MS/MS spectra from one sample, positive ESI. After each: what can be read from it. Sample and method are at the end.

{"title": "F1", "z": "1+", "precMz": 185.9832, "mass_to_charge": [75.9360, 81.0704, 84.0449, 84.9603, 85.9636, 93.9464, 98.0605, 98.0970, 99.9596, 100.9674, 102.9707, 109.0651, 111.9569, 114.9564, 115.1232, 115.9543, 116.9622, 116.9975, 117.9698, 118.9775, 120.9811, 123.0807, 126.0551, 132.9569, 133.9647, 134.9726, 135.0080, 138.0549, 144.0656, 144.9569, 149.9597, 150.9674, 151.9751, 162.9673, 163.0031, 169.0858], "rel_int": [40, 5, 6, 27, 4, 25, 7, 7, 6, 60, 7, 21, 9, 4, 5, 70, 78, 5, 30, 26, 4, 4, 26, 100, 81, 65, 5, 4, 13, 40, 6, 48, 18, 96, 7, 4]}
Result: Reads as inorganic or metal-containing ion. Estimated probability 0.80. RT = 810 s

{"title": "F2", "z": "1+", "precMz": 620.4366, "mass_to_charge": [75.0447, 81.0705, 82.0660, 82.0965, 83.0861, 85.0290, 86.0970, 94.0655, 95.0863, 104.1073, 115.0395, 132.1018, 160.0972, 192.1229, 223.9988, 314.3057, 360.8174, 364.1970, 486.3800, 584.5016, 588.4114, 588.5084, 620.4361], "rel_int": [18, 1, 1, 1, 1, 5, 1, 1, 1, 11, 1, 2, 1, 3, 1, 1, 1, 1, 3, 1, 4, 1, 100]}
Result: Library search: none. No formula scored well. Losses from the precursor: CH4O to 588.4114. Low-mass fragments fit 160.0972 C7H14NO3+, 132.1018 C6H14NO2+, 104.1073 C5H14NO+. Possible markers: 104.1073 (choline). RT = 779 s

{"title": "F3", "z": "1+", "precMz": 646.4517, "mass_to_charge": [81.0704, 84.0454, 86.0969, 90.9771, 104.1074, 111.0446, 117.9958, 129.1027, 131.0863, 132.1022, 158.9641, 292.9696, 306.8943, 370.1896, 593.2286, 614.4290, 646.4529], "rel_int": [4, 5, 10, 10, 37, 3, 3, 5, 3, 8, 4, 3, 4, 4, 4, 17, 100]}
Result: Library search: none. No formula scored well. Low-mass fragments fit 132.1022 C6H14NO2+, 129.1027 C6H13N2O+, 111.0446 C6H7O2+, 104.1074 C5H14NO+, 86.0969 C5H12N+, 81.0704 C6H9+. Possible markers: 104.1074 (choline), 86.0969 (leucine or isoleucine immonium). RT = 784 s

{"title": "F4", "z": "1+", "precMz": 361.2368, "mass_to_charge": [79.0548, 81.0705, 91.0547, 93.0704, 95.0497, 95.0860, 97.0652, 101.0602, 105.0702, 107.0859, 109.0651, 109.1014, 117.0702, 119.0857, 121.0650, 121.1014, 123.0806, 129.0184, 129.0698, 131.0857, 133.1013, 135.0804, 143.0854, 145.1012, 147.0805, 149.0962, 157.1012, 159.1168, 161.0961, 171.1167, 185.0809, 185.1323, 312.1684, 329.1740, 329.2114, 361.2356], "rel_int": [39, 63, 43, 62, 30, 66, 39, 37, 53, 55, 46, 51, 35, 63, 33, 42, 30, 100, 30, 50, 53, 40, 37, 42, 34, 32, 36, 36, 33, 32, 35, 28, 32, 42, 35, 63], "ann": ["C6H7+", "C6H9+", "C7H7+", "C7H9+", "C6H7O+", "C7H11+", "C6H9O+", "C5H9O2+", "C8H9+", "C8H11+", "C7H9O+", "C8H13+", "C9H9+", "C9H11+", "C8H9O+", "", "C8H11O+", "C5H5O4+", "C10H9+", "", "", "", "C11H11+", "", "C10H11O+", "C10H13O+", "C12H13+", "C12H15+", "C11H13O+", "C13H15+", "C9H13O4+", "C14H17+", "", "", "C21H29O3+", "C22H33O4+ precursor"]}
Result: Likely formula C22H32O4 ([M+H]+, ion C22H33O4+). Estimated probability 0.83. RT = 635 s

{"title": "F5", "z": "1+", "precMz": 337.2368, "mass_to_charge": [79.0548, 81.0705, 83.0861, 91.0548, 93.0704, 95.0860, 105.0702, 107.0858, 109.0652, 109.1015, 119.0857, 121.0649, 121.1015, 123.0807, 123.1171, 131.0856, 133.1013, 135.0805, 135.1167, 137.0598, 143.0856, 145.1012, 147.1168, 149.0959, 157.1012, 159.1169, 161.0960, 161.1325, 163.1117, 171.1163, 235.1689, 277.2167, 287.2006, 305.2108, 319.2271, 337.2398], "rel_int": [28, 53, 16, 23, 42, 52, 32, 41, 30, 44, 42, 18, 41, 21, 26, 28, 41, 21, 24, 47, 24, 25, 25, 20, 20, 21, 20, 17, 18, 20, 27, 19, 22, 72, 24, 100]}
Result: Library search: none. No formula scored well. Losses from the precursor: H2O to 319.2271, CH4O to 305.2108, C2H4O2 to 277.2167. Low-mass fragments fit 163.1117 C11H15O+, 161.1325 C12H17+, 159.1169 C12H15+, 149.0959 C10H13O+, 147.1168 C11H15+, 137.0598 C8H9O2+, 135.1167 C10H15+, 123.1171 C9H15+, 123.0807 C8H11O+, 121.0649 C8H9O+, 119.0857 C9H11+, 109.1015 C8H13+, 109.0652 C7H9O+, 107.0858 C8H11+, 105.0702 C8H9+, 95.0860 C7H11+, 93.0704 C7H9+, 91.0548 C7H7+. Possible markers: 91.0548 (benzyl or tropylium). RT = 635 s

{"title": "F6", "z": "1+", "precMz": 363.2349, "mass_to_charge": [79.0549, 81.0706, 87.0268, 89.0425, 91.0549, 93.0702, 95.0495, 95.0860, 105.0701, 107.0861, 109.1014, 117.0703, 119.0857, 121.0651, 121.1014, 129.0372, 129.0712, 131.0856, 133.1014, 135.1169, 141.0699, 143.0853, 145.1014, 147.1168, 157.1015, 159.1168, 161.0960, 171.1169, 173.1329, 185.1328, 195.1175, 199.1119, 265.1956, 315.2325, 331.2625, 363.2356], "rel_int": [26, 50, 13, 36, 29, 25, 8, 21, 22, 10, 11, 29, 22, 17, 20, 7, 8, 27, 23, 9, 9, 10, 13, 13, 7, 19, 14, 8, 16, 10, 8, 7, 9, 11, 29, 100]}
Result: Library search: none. No formula scored well. Losses from the precursor: CH4S to 315.2325. Low-mass fragments fit 173.1329 C13H17+, 171.1169 C13H15+, 159.1168 C12H15+, 157.1015 C12H13+, 147.1168 C11H15+, 143.0853 C11H11+, 141.0699 C11H9+, 135.1169 C10H15+, 121.0651 C8H9O+, 119.0857 C9H11+, 117.0703 C9H9+, 109.1014 C8H13+, 107.0861 C8H11+, 105.0701 C8H9+, 95.0860 C7H11+, 95.0495 C6H7O+, 93.0702 C7H9+. RT = 669 s

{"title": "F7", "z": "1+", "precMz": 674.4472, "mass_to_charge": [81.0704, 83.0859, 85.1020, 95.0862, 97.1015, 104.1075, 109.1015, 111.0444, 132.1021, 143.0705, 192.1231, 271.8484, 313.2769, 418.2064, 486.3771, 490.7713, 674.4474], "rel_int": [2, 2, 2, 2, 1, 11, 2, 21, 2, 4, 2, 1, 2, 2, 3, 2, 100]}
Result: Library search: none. Tentative formulas, best first: C35H64NO11+ 0.80. Assuming C35H64NO11+: peaks explained: 418.2064 C19H32NO9+, 192.1231 C8H18NO4+, 143.0705 C7H11O3+, 111.0444 C6H7O2+, 109.1015 C8H13+, 97.1015 C7H13+, 95.0862 C7H11+, 85.1020 C6H13+, 83.0859 C6H11+, 81.0704 C6H9+. RT = 725 s

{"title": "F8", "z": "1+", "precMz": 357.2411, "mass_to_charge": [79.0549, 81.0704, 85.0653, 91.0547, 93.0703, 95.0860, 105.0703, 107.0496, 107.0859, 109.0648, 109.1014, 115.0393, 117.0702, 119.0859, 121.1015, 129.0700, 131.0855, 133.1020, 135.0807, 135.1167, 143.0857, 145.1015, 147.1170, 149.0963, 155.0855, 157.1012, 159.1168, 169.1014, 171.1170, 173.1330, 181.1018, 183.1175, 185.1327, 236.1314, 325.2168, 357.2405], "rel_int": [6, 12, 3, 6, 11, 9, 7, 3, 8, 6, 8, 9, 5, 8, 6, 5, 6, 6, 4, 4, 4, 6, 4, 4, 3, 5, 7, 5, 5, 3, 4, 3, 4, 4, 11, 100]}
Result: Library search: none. No formula scored well. Low-mass fragments fit 173.1330 C13H17+, 171.1170 C13H15+, 169.1014 C13H13+, 159.1168 C12H15+, 157.1012 C12H13+, 155.0855 C12H11+, 149.0963 C10H13O+, 147.1170 C11H15+, 143.0857 C11H11+, 135.1167 C10H15+, 129.0700 C10H9+, 119.0859 C9H11+, 117.0702 C9H9+, 115.0393 C5H7O3+, 109.1014 C8H13+, 109.0648 C7H9O+, 107.0859 C8H11+, 107.0496 C7H7O+, 105.0703 C8H9+, 95.0860 C7H11+, 93.0703 C7H9+, 91.0547 C7H7+, 85.0653 C5H9O+. Possible markers: 91.0547 (benzyl or tropylium). RT = 658 s

{"title": "F9", "z": "1+", "precMz": 207.1378, "mass_to_charge": [79.0546, 80.9484, 85.0290, 91.0546, 93.0703, 95.0494, 95.0859, 105.0702, 107.0857, 109.0651, 109.1018, 111.0807, 119.0856, 121.1014, 123.0805, 123.1169, 125.0955, 131.0852, 133.0648, 133.1010, 137.0961, 143.0854, 145.1009, 147.0803, 147.1167, 149.0962, 151.0753, 156.0934, 161.0960, 161.1326, 163.1114, 165.1273, 171.1169, 189.0907, 189.1273, 207.1379], "rel_int": [8, 44, 19, 10, 10, 10, 10, 26, 20, 19, 9, 8, 30, 17, 19, 10, 14, 8, 12, 18, 10, 10, 8, 22, 31, 27, 11, 8, 19, 24, 15, 13, 17, 9, 55, 100], "ann": ["C6H7+", "", "C4H5O2+", "C7H7+", "C7H9+", "C6H7O+", "C7H11+", "C8H9+", "C8H11+", "C7H9O+", "C8H13+", "C7H11O+", "C9H11+", "", "C8H11O+", "C9H15+", "C8H13O+", "", "C9H9O+", "", "C9H13O+", "C11H11+", "", "C10H11O+", "C11H15+", "C10H13O+", "C9H11O2+", "C12H12+•", "C11H13O+", "C12H17+", "C11H15O+", "C11H17O+", "C13H15+", "", "C13H17O+", "C13H19O2+ precursor"]}
Result: Likely formula C13H18O2 ([M+H]+, ion C13H19O2+). Estimated probability 0.75. RT = 873 s

{"title": "F10", "precMz": 343.2262, "mass_to_charge": [79.0549, 81.0706, 91.0548, 93.0704, 95.0860, 105.0703, 107.0860, 109.0652, 109.1016, 117.0701, 119.0858, 121.1013, 129.0701, 131.0858, 133.1014, 135.0806, 143.0855, 145.1012, 147.1169, 149.0964, 157.1013, 159.1168, 161.0965, 163.1118, 169.1017, 171.1173, 183.1163, 187.1113, 195.1172, 265.1591, 269.1537, 283.1695, 293.1542, 311.1643, 311.2003, 343.2265], "rel_int": [13, 19, 14, 18, 19, 19, 16, 12, 13, 12, 19, 16, 9, 17, 17, 10, 16, 35, 10, 9, 12, 12, 9, 9, 10, 9, 10, 13, 10, 9, 92, 16, 9, 100, 21, 37], "ann": ["C6H7+", "C6H9+", "C7H7+", "C7H9+", "C7H11+", "C8H9+", "C8H11+", "C7H9O+", "C8H13+", "C9H9+", "C9H11+", "", "C10H9+", "", "", "", "C11H11+", "", "C11H15+", "C10H13O+", "C12H13+", "C12H15+", "C11H13O+", "C11H15O+", "C13H13+", "C13H15+", "C14H15+", "C13H15O+", "C15H15+", "C19H21O+", "C18H21O2+", "C19H23O2+", "", "", "C21H27O2+", "C22H31O3+ precursor"]}
Result: Composition C22H31O3+; not identified further. Estimated probability 1.00. RT = 649 s

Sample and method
Source given for the study: environmental samples
MS platform: Q Exactive
Method: IODA acquisition, positive mode
Material: seawater dissolved organic matter
Data set: IODA Seawater Metabolomics from California Redtide 2020
